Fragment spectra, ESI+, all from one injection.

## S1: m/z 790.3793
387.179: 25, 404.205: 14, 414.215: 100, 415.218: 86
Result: Tentative composition C44H56NO12+. Another ion of the same compound would help confirm this. Estimated probability 0.57. tR 0.6 min.
Peak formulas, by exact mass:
387.179 C22H27O6+
414.215 C20H32NO8+
415.218 C17H35O11+

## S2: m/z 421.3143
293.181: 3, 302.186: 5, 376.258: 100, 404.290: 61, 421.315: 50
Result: Losses from the precursor: NH3 to 404.290, C2H7N to 376.258. Candidate ion formulas, none certain: C23H41N4O3+, score 0.86. Top candidate: [M+H]+ of C23H40N4O3. Assuming C23H41N4O3+: peaks explained: 404.290 C23H38N3O3+, 376.258 C21H34N3O3+. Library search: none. tR 0.6 min.

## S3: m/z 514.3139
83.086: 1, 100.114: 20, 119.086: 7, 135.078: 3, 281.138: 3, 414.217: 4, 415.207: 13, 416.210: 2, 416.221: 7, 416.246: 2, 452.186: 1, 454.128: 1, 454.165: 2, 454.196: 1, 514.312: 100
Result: Fragments with one fitting formula: 119.086 C9H11+, 83.086 C6H11+. No confident formula. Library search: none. tR 0.7 min.

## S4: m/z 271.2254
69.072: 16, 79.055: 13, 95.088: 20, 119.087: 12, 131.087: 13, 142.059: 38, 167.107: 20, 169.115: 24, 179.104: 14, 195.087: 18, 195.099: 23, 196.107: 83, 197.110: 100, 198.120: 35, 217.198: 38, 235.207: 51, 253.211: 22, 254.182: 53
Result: No confident formula. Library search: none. tR 0.8 min.

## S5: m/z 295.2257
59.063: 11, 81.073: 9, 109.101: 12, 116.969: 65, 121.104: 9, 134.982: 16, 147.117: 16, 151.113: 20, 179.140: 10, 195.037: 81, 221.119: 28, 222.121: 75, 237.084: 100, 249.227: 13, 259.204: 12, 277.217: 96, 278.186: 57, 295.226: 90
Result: Tentative composition C18H31O3+. This spectrum alone may not be enough to confirm it. Some main peaks are unassigned, so the spectrum may be mixed. tR 0.8 min.

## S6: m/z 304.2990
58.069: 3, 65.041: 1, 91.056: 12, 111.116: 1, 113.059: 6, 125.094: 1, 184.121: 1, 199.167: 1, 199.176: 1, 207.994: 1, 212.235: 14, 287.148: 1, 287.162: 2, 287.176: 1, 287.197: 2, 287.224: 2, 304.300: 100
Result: The ion is C21H38N+. This scan alone may not settle the call. tR 0.8 min.

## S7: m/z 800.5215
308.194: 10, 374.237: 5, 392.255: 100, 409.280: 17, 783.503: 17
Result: Tentative composition C42H70N7O8+. Another ion of the same compound would help confirm this. Estimated probability 0.69. tR 0.9 min.
Peak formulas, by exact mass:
308.194 C11H26N5O5+
374.237 C11H32N7O7+
783.503 C42H67N6O8+ loss of NH3

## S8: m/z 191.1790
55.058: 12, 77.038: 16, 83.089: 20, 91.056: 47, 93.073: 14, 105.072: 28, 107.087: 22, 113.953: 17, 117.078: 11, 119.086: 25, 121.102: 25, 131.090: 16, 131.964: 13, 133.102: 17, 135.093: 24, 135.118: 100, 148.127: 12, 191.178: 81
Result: Losses from the precursor: C4H8 to 135.118. Fragments with one fitting formula: 135.118 C10H15+, 133.102 C10H13+, 121.102 C9H13+, 119.086 C9H11+, 77.038 C6H5+. No confident formula. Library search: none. tR 0.9 min.

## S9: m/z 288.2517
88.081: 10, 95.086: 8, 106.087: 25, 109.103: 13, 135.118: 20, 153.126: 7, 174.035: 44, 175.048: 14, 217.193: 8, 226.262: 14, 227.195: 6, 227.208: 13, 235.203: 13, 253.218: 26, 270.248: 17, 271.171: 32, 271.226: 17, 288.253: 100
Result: Tentative composition C16H34NO3+. tR 1.0 min.

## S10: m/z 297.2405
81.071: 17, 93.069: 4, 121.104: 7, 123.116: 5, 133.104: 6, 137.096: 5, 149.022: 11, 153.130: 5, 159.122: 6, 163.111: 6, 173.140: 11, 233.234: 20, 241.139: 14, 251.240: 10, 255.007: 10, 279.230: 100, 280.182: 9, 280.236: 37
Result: Ion C18H33O3+, likely [M+H]+ of C18H32O3; structure open. tR 1.0 min.

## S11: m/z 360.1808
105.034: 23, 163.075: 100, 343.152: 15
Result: [M+NH4]+ of C20H22O5; a weak lead is Di(propylene glycol) dibenzoate, CC(COCC(C)OC(=O)c1ccccc1)OC(=O)c1ccccc1 or something close to it. Estimated probability 0.58. tR 1.0 min.
Peak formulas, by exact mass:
105.034 C7H5O+
163.075 C10H11O2+
343.152 C20H23O5+ loss of NH3
Chance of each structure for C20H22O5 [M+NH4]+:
Di(propylene glycol) dibenzoate, CC(COCC(C)OC(=O)c1ccccc1)OC(=O)c1ccccc1 0.40
3-(3-benzoyloxypropoxy)propyl benzoate, O=C(OCCCOCCCOC(=O)c1ccccc1)c1ccccc1 0.08
2-(2-benzoyloxypropoxy)propyl benzoate, CC(COC(=O)c1ccccc1)OCC(C)OC(=O)c1ccccc1 0.04
2-(1-benzoyloxypropan-2-yloxy)propyl benzoate, CC(COC(=O)c1ccccc1)OC(C)COC(=O)c1ccccc1 0.03
not listed 0.45

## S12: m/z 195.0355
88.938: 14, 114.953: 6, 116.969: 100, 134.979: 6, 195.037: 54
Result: Likely inorganic or metal-containing ion. Estimated probability 0.80. tR 1.0 min.

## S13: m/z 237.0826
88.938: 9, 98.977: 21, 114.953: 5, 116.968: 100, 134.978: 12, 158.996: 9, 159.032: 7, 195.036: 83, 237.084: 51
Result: Likely calcium adduct ion: CaC8H21O3S+. Estimated probability 0.93. tR 1.0 min.

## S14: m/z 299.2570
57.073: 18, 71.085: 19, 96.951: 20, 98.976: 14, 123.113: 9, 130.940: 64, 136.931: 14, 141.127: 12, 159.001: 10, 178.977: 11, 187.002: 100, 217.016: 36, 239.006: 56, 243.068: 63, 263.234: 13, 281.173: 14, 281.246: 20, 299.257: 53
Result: Tentative composition C18H35O3+. This scan alone may not settle the call. Some main peaks are unassigned, so the spectrum may be mixed. tR 1.0 min.

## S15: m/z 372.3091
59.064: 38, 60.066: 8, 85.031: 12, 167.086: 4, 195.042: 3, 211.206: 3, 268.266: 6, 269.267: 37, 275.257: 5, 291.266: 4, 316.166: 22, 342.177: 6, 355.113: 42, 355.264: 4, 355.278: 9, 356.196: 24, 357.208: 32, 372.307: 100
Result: The ion is C21H42NO4+. This scan alone may not settle the call. tR 1.0 min.

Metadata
Organism or sample type: Mus musculus
Health: control
Method: positive ion mode
Genotype: db/m control
Material: Kidney
Dataset: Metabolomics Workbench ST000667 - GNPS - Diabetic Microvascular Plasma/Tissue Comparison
